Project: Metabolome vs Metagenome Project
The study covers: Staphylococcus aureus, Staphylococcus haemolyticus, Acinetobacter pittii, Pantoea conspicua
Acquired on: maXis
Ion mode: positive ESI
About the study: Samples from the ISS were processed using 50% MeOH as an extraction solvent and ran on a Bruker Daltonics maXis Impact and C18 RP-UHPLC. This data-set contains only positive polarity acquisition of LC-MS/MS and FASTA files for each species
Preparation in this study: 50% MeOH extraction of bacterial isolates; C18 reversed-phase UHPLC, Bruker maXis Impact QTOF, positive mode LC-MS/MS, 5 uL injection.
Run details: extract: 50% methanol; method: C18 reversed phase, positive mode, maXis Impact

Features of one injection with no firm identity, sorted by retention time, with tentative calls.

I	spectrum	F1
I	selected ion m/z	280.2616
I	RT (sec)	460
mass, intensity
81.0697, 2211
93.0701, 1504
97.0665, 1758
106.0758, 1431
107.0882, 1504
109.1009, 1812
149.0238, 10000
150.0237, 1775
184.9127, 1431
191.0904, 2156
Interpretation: Low-mass fragments fit 109.1009 C8H13+, 81.0697 C6H9+. No confident formula. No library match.

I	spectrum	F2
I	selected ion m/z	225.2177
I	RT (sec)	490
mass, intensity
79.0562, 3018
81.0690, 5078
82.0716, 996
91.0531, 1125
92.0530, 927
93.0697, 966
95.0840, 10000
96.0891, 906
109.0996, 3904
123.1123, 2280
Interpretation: No confident formula. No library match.

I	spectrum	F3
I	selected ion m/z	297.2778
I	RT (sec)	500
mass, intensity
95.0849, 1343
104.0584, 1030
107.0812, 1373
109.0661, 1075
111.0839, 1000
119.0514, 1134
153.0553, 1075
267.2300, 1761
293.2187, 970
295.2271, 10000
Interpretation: Low-mass fragments fit 95.0849 C7H11+. No confident formula. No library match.

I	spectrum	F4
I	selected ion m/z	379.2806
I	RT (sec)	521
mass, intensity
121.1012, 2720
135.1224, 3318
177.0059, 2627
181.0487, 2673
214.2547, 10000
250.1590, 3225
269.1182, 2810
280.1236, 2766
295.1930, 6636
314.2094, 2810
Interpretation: Low-mass fragments fit 121.1012 C9H13+. No confident formula. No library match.

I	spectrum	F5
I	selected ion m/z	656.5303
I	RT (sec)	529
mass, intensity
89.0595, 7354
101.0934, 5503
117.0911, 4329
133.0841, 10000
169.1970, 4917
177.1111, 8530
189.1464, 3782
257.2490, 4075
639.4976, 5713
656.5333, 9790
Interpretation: Composition C34H74NO10+; not identified further.

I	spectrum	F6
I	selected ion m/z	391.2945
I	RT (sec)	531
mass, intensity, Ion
189.1012, 2028, C11H13N2O+
201.1011, 1465, C12H13N2O+ loss of C11H26O2
203.1202, 1030, 
215.1219, 870, 
347.3016, 1638, 
355.2722, 1005, C23H35N2O+ loss of 2 H2O
356.2782, 902, 
373.2834, 10000, C23H37N2O2+ loss of H2O
374.2846, 1990, 
375.2845, 934, 
Interpretation: Best ion formula, uncertain: C23H39N2O3+.

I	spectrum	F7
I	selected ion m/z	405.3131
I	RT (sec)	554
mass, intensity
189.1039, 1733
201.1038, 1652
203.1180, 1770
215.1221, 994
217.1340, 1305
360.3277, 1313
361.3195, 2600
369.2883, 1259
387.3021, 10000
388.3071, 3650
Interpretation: Neutral losses: H2O to 387.3021. Tentative formulas, best first: C24H41N2O3+ (55% of fragment height). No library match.

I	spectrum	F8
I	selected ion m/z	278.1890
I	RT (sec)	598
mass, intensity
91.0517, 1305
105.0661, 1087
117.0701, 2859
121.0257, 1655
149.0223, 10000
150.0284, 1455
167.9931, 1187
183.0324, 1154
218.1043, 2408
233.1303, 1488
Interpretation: Neutral losses: C2H7N to 233.1303. Low-mass fragments fit 117.0701 C9H9+. No confident formula. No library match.

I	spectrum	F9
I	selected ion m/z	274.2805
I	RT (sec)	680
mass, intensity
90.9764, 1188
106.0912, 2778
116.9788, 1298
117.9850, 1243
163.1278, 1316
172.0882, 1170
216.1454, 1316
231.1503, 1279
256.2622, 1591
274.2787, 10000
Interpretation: No confident formula. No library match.
